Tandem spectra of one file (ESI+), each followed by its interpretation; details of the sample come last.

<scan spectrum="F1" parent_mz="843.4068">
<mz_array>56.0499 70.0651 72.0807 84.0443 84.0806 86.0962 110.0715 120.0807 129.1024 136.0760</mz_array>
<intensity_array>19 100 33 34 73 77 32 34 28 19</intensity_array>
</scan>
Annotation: Small ions: 136.0760 C8H10NO+, 129.1024 C6H13N2O+, 120.0807 C8H10N+, 86.0962 C5H12N+, 84.0806 C5H10N+, 84.0443 C4H6NO+, 72.0807 C4H10N+, 70.0651 C4H8N+, 56.0499 C3H6N+. Often a marker: 136.0760 (tyrosine immonium), 120.0807 (phenylalanine immonium), 86.0962 (leucine or isoleucine immonium); isomers are possible. It comes off at 5.4 min.

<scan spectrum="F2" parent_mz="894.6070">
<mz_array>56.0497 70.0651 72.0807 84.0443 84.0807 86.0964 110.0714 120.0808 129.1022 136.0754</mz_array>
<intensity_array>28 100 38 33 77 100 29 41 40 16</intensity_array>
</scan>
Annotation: Small ions: 136.0754 C8H10NO+, 129.1022 C6H13N2O+, 120.0808 C8H10N+, 110.0714 C5H8N3+, 86.0964 C5H12N+, 84.0807 C5H10N+, 84.0443 C4H6NO+, 72.0807 C4H10N+, 70.0651 C4H8N+, 56.0497 C3H6N+. Often a marker: 136.0754 (tyrosine immonium), 120.0808 (phenylalanine immonium), 110.0714 (histidine immonium); isomers are possible. It comes off at 5.4 min.

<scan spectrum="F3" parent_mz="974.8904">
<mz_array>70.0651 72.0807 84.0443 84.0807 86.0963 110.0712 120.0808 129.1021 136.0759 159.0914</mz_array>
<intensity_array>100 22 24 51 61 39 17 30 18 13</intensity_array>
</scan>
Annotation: Small ions: 159.0914 C10H11N2+, 136.0759 C8H10NO+, 129.1021 C6H13N2O+, 120.0808 C8H10N+, 110.0712 C5H8N3+, 86.0963 C5H12N+, 84.0807 C5H10N+, 84.0443 C4H6NO+, 72.0807 C4H10N+, 70.0651 C4H8N+. Often a marker: 136.0759 (tyrosine immonium), 120.0808 (phenylalanine immonium), 110.0712 (histidine immonium); isomers are possible. It comes off at 5.3 min.

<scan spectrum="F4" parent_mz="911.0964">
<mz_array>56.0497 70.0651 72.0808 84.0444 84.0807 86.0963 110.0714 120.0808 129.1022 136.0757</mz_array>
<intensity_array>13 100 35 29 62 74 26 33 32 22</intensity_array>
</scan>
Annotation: Small ions: 136.0757 C8H10NO+, 129.1022 C6H13N2O+, 120.0808 C8H10N+, 110.0714 C5H8N3+, 86.0963 C5H12N+, 84.0807 C5H10N+, 84.0444 C4H6NO+, 72.0808 C4H10N+, 70.0651 C4H8N+, 56.0497 C3H6N+. Often a marker: 136.0757 (tyrosine immonium), 120.0808 (phenylalanine immonium), 110.0714 (histidine immonium); isomers are possible. It comes off at 5.3 min.

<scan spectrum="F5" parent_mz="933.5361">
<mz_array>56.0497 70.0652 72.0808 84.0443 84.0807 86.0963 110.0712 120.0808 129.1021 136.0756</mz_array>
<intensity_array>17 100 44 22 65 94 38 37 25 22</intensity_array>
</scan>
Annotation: Small ions: 136.0756 C8H10NO+, 129.1021 C6H13N2O+, 120.0808 C8H10N+, 110.0712 C5H8N3+, 86.0963 C5H12N+, 84.0807 C5H10N+, 84.0443 C4H6NO+, 72.0808 C4H10N+, 70.0652 C4H8N+, 56.0497 C3H6N+. Often a marker: 136.0756 (tyrosine immonium), 120.0808 (phenylalanine immonium), 110.0712 (histidine immonium); isomers are possible. It comes off at 5.3 min.

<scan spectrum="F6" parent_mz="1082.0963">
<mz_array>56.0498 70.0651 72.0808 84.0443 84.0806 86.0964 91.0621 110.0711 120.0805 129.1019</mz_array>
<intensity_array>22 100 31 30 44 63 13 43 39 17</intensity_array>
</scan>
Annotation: Small ions: 129.1019 C6H13N2O+, 120.0805 C8H10N+, 110.0711 C5H8N3+, 86.0964 C5H12N+, 84.0806 C5H10N+, 84.0443 C4H6NO+, 72.0808 C4H10N+, 70.0651 C4H8N+, 56.0498 C3H6N+. Often a marker: 120.0805 (phenylalanine immonium), 110.0711 (histidine immonium), 86.0964 (leucine or isoleucine immonium); isomers are possible. It comes off at 5.6 min.

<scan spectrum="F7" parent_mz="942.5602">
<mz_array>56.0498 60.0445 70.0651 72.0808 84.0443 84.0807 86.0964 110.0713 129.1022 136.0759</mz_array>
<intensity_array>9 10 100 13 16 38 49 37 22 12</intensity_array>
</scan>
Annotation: Small ions: 136.0759 C8H10NO+, 129.1022 C6H13N2O+, 110.0713 C5H8N3+, 86.0964 C5H12N+, 84.0807 C5H10N+, 84.0443 C4H6NO+, 72.0808 C4H10N+, 70.0651 C4H8N+, 60.0445 C2H6NO+, 56.0498 C3H6N+. Often a marker: 110.0713 (histidine immonium), 86.0964 (leucine or isoleucine immonium), 84.0807 (lysine or pipecolate immonium); isomers are possible. It comes off at 6.7 min.

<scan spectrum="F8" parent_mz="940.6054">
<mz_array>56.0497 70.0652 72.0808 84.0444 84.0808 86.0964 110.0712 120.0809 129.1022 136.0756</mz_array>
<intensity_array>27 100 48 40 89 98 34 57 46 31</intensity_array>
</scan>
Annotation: Small ions: 136.0756 C8H10NO+, 129.1022 C6H13N2O+, 120.0809 C8H10N+, 110.0712 C5H8N3+, 86.0964 C5H12N+, 84.0808 C5H10N+, 84.0444 C4H6NO+, 72.0808 C4H10N+, 70.0652 C4H8N+, 56.0497 C3H6N+. Often a marker: 136.0756 (tyrosine immonium), 120.0809 (phenylalanine immonium), 110.0712 (histidine immonium); isomers are possible. It comes off at 5.3 min.

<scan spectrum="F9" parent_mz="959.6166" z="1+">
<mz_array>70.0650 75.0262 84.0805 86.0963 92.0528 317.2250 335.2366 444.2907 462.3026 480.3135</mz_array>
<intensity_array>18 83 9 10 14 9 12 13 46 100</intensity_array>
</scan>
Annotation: Ion formula probably C54H91N2O8S2+. It comes off at 6.0 min.
Peak formulas, by exact mass: 70.0650 = C4H8N+; 75.0262 = C3H7S+; 84.0805 = C5H10N+; 86.0963 = C5H12N+; 92.0528 = C3H10NS+; 444.2907 = C30H38NO2+; 462.3026 = C27H44NO3S+; 480.3135 = C27H46NO4S+

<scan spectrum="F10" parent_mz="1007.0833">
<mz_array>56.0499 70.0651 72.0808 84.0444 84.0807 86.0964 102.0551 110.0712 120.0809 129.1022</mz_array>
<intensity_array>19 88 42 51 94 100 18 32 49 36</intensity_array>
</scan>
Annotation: Small ions: 129.1022 C6H13N2O+, 120.0809 C8H10N+, 110.0712 C5H8N3+, 102.0551 C4H8NO2+, 86.0964 C5H12N+, 84.0807 C5H10N+, 84.0444 C4H6NO+, 72.0808 C4H10N+, 70.0651 C4H8N+, 56.0499 C3H6N+. Often a marker: 120.0809 (phenylalanine immonium), 110.0712 (histidine immonium), 86.0964 (leucine or isoleucine immonium); isomers are possible. It comes off at 5.6 min.

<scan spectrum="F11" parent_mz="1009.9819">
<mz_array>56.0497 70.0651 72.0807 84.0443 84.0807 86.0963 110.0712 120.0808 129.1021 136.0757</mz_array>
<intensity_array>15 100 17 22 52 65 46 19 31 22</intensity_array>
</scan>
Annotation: Small ions: 136.0757 C8H10NO+, 129.1021 C6H13N2O+, 120.0808 C8H10N+, 110.0712 C5H8N3+, 86.0963 C5H12N+, 84.0807 C5H10N+, 84.0443 C4H6NO+, 72.0807 C4H10N+, 70.0651 C4H8N+, 56.0497 C3H6N+. Often a marker: 136.0757 (tyrosine immonium), 120.0808 (phenylalanine immonium), 110.0712 (histidine immonium); isomers are possible. It comes off at 5.4 min.

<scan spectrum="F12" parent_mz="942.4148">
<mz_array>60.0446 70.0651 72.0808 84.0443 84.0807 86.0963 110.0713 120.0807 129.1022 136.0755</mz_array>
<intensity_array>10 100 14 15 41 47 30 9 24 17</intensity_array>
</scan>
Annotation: Small ions: 136.0755 C8H10NO+, 129.1022 C6H13N2O+, 120.0807 C8H10N+, 110.0713 C5H8N3+, 86.0963 C5H12N+, 84.0807 C5H10N+, 84.0443 C4H6NO+, 72.0808 C4H10N+, 70.0651 C4H8N+, 60.0446 C2H6NO+. Often a marker: 136.0755 (tyrosine immonium), 110.0713 (histidine immonium), 86.0963 (leucine or isoleucine immonium); isomers are possible. It comes off at 7.4 min.

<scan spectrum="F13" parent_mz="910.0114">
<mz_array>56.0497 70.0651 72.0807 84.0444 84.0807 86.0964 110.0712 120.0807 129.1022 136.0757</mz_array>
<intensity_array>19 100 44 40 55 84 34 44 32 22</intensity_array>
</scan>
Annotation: Small ions: 136.0757 C8H10NO+, 129.1022 C6H13N2O+, 120.0807 C8H10N+, 110.0712 C5H8N3+, 86.0964 C5H12N+, 84.0807 C5H10N+, 84.0444 C4H6NO+, 72.0807 C4H10N+, 70.0651 C4H8N+, 56.0497 C3H6N+. Often a marker: 136.0757 (tyrosine immonium), 120.0807 (phenylalanine immonium), 110.0712 (histidine immonium); isomers are possible. It comes off at 5.4 min.

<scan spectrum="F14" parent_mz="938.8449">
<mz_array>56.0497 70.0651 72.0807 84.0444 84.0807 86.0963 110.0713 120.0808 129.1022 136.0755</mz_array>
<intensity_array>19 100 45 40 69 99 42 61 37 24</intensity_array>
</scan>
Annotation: Small ions: 136.0755 C8H10NO+, 129.1022 C6H13N2O+, 120.0808 C8H10N+, 110.0713 C5H8N3+, 86.0963 C5H12N+, 84.0807 C5H10N+, 84.0444 C4H6NO+, 72.0807 C4H10N+, 70.0651 C4H8N+, 56.0497 C3H6N+. Often a marker: 136.0755 (tyrosine immonium), 120.0808 (phenylalanine immonium), 110.0713 (histidine immonium); isomers are possible. It comes off at 5.3 min.

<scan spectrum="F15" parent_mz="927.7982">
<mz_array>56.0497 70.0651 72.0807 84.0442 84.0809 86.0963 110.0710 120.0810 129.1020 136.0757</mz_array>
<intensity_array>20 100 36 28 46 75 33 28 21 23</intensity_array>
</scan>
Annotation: Small ions: 136.0757 C8H10NO+, 129.1020 C6H13N2O+, 120.0810 C8H10N+, 110.0710 C5H8N3+, 86.0963 C5H12N+, 84.0809 C5H10N+, 84.0442 C4H6NO+, 72.0807 C4H10N+, 70.0651 C4H8N+, 56.0497 C3H6N+. Often a marker: 136.0757 (tyrosine immonium), 120.0810 (phenylalanine immonium), 110.0710 (histidine immonium); isomers are possible. It comes off at 5.6 min.

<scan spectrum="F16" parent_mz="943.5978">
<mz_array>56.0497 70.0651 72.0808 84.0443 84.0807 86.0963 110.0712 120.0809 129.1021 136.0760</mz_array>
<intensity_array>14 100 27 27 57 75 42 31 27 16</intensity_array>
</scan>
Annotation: Small ions: 136.0760 C8H10NO+, 129.1021 C6H13N2O+, 120.0809 C8H10N+, 110.0712 C5H8N3+, 86.0963 C5H12N+, 84.0807 C5H10N+, 84.0443 C4H6NO+, 72.0808 C4H10N+, 70.0651 C4H8N+, 56.0497 C3H6N+. Often a marker: 136.0760 (tyrosine immonium), 120.0809 (phenylalanine immonium), 110.0712 (histidine immonium); isomers are possible. It comes off at 5.6 min.

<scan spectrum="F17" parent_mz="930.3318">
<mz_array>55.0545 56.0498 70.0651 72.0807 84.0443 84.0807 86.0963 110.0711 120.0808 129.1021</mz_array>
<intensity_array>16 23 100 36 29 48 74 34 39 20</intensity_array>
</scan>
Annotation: Small ions: 129.1021 C6H13N2O+, 120.0808 C8H10N+, 110.0711 C5H8N3+, 86.0963 C5H12N+, 84.0807 C5H10N+, 84.0443 C4H6NO+, 72.0807 C4H10N+, 70.0651 C4H8N+, 56.0498 C3H6N+, 55.0545 C4H7+. Often a marker: 120.0808 (phenylalanine immonium), 110.0711 (histidine immonium), 86.0963 (leucine or isoleucine immonium); isomers are possible. It comes off at 5.5 min.

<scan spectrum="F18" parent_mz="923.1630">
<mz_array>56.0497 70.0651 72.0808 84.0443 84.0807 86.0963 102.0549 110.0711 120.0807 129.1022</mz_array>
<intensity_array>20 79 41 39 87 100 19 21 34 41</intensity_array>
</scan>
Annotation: Small ions: 129.1022 C6H13N2O+, 120.0807 C8H10N+, 110.0711 C5H8N3+, 102.0549 C4H8NO2+, 86.0963 C5H12N+, 84.0807 C5H10N+, 84.0443 C4H6NO+, 72.0808 C4H10N+, 70.0651 C4H8N+, 56.0497 C3H6N+. Often a marker: 120.0807 (phenylalanine immonium), 110.0711 (histidine immonium), 86.0963 (leucine or isoleucine immonium); isomers are possible. It comes off at 5.6 min.

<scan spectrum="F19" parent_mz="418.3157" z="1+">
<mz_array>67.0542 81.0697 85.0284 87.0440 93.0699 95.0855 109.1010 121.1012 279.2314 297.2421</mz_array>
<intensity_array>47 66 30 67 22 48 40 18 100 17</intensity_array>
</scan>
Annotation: Small ions: 121.1012 C9H13+, 109.1010 C8H13+, 95.0855 C7H11+, 93.0699 C7H9+, 87.0440 C4H7O2+, 85.0284 C4H5O2+, 81.0697 C6H9+, 67.0542 C5H7+. Candidate ion formulas, none certain: C22H44NO6+ (score 0.45, explains 83%). It comes off at 6.8 min.

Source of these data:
Source: Mus musculus
Acquired on: Q Exactive
Preparation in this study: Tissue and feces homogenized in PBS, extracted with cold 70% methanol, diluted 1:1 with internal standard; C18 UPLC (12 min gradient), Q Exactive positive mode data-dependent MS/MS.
Extract: 70% methanol
Material: cecum
Genotype: Baat knockout
Dataset: BAAT knockout mouse metabolome
